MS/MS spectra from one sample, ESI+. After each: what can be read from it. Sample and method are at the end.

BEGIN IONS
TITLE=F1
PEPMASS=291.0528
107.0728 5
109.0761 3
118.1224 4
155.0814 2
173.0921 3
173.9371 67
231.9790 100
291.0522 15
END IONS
Likely inorganic or metal-containing ion. Estimated probability 0.80. Eluted at 132 s.

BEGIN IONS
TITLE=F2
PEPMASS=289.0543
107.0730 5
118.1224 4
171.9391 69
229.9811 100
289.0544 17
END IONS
Likely inorganic or metal-containing ion. Estimated probability 0.80. Eluted at 132 s.

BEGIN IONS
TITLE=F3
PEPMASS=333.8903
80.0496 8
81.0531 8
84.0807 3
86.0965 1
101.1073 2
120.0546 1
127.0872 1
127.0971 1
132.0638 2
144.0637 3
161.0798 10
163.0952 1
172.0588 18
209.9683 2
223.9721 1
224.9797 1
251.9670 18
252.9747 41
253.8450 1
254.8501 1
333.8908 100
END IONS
Fragments with one fitting formula: 84.0807 C5H10N+, 80.0496 C5H6N+. Eluted at 133 s.

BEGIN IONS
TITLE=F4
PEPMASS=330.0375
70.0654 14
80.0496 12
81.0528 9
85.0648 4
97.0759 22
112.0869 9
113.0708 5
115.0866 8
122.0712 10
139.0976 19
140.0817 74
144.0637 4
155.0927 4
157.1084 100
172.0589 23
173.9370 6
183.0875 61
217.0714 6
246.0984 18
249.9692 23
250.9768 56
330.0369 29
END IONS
Fragments with one fitting formula: 140.0817 C6H10N3O+, 122.0712 C6H8N3+, 115.0866 C5H11N2O+, 113.0708 C5H9N2O+, 112.0869 C5H10N3+, 97.0759 C5H9N2+, 80.0496 C5H6N+, 70.0654 C4H8N+. Eluted at 134 s.

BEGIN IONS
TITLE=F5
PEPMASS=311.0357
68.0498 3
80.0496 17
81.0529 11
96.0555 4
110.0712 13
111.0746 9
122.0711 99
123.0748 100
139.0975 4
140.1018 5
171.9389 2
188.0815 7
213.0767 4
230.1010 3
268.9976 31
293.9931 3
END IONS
Fragments with one fitting formula: 110.0712 C5H8N3+, 80.0496 C5H6N+. Eluted at 135 s.

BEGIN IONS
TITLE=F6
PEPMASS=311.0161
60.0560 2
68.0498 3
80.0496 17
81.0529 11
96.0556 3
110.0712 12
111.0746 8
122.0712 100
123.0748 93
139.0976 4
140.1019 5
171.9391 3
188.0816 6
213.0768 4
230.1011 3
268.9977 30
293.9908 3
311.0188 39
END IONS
Best ion formula, uncertain: C14H8NaO7+. This ion alone may not settle the call. Some main peaks are unassigned, so the spectrum may be mixed. Eluted at 135 s.

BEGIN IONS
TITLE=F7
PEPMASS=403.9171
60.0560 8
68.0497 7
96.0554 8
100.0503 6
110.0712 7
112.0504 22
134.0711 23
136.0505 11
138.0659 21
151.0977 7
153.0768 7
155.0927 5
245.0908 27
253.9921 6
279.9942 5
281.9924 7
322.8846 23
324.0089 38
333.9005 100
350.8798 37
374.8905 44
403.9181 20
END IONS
Fragments with one fitting formula: 155.0927 C6H11N4O+, 153.0768 C6H9N4O+, 151.0977 C7H11N4+, 138.0659 C6H8N3O+, 134.0711 C7H8N3+, 112.0504 C4H6N3O+, 110.0712 C5H8N3+, 100.0503 C3H6N3O+, 96.0554 C4H6N3+, 68.0497 C4H6N+. Eluted at 135 s.

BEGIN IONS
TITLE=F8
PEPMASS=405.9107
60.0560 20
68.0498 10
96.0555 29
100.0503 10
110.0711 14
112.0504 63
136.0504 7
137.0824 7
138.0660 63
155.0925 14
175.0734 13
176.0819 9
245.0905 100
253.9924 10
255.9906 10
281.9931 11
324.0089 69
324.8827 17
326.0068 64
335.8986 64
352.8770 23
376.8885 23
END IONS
Fragments with one fitting formula: 155.0925 C6H11N4O+, 138.0660 C6H8N3O+, 137.0824 C6H9N4+, 112.0504 C4H6N3O+, 110.0711 C5H8N3+, 100.0503 C3H6N3O+, 96.0555 C4H6N3+, 68.0498 C4H6N+. Eluted at 136 s.

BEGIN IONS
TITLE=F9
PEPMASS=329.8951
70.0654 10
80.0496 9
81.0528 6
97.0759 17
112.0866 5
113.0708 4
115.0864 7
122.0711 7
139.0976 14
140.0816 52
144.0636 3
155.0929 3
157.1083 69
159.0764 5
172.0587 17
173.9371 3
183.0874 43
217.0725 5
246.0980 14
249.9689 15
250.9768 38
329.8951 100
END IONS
Fragments with one fitting formula: 122.0711 C6H8N3+, 115.0864 C5H11N2O+, 113.0708 C5H9N2O+, 112.0866 C5H10N3+, 97.0759 C5H9N2+, 80.0496 C5H6N+, 70.0654 C4H8N+. Eluted at 136 s.

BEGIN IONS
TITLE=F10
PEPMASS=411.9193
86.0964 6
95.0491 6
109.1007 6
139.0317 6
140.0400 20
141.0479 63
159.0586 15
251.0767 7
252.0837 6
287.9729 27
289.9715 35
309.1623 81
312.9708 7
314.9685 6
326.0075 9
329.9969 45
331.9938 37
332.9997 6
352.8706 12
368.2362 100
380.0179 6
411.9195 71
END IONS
Fragments with one fitting formula: 109.1007 C8H13+, 95.0491 C6H7O+, 86.0964 C5H12N+. Eluted at 137 s.

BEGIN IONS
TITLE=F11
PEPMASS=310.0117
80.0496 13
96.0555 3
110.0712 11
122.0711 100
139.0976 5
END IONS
Fragments with one fitting formula: 80.0496 C5H6N+. Eluted at 137 s.

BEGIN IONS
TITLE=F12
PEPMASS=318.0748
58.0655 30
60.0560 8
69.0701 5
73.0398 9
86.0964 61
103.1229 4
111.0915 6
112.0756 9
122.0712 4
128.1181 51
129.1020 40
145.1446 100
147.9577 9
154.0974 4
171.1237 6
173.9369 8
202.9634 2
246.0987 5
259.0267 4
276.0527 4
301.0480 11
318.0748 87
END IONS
Mass differences fit NH3 to 301.0480. Fragments with one fitting formula: 129.1020 C6H13N2O+, 128.1181 C6H14N3+, 112.0756 C6H10NO+, 111.0915 C6H11N2+, 86.0964 C5H12N+, 73.0398 C2H5N2O+, 69.0701 C5H9+, 58.0655 C3H8N+. Often a marker: 86.0964 (leucine or isoleucine immonium); isomers are possible. Eluted at 137 s.

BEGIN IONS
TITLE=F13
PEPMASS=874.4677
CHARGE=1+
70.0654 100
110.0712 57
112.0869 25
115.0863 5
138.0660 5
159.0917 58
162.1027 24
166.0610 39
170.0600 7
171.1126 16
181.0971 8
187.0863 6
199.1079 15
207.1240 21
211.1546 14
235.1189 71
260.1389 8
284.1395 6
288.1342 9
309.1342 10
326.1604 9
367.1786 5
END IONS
Fragments with one fitting formula: 171.1126 C8H15N2O2+, 162.1027 C9H12N3+, 159.0917 C10H11N2+, 138.0660 C6H8N3O+, 112.0869 C5H10N3+, 110.0712 C5H8N3+, 70.0654 C4H8N+. Often a marker: 159.0917 (tryptophan immonium), 110.0712 (histidine immonium), 70.0654 (proline immonium); isomers are possible. Eluted at 138 s.

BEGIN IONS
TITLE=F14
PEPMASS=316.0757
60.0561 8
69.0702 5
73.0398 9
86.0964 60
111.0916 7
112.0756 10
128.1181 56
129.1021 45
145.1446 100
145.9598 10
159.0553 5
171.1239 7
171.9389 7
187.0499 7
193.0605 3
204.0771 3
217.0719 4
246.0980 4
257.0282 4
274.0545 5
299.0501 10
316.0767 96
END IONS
Mass differences fit NH3 to 299.0501. Fragments with one fitting formula: 112.0756 C6H10NO+, 111.0916 C6H11N2+, 86.0964 C5H12N+, 73.0398 C2H5N2O+, 69.0702 C5H9+. Often a marker: 86.0964 (leucine or isoleucine immonium); isomers are possible. Eluted at 138 s.

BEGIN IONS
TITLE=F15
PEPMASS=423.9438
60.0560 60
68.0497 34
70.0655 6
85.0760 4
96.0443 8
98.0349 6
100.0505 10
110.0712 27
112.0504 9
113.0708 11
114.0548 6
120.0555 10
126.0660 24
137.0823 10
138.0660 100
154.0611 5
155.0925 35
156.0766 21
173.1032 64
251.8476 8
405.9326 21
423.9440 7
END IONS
Mass differences fit H2O to 405.9326. Fragments with one fitting formula: 173.1032 C6H13N4O2+, 156.0766 C6H10N3O2+, 155.0925 C6H11N4O+, 138.0660 C6H8N3O+, 137.0823 C6H9N4+, 126.0660 C5H8N3O+, 120.0555 C6H6N3+, 114.0548 C5H8NO2+, 113.0708 C5H9N2O+, 112.0504 C4H6N3O+, 110.0712 C5H8N3+, 100.0505 C3H6N3O+, 98.0349 C3H4N3O+, 96.0443 C5H6NO+, 70.0655 C4H8N+, 68.0497 C4H6N+. Often a marker: 110.0712 (histidine immonium); isomers are possible. Eluted at 139 s.

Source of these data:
Source given for the study: environmental samples
Instrument: Q Exactive
Study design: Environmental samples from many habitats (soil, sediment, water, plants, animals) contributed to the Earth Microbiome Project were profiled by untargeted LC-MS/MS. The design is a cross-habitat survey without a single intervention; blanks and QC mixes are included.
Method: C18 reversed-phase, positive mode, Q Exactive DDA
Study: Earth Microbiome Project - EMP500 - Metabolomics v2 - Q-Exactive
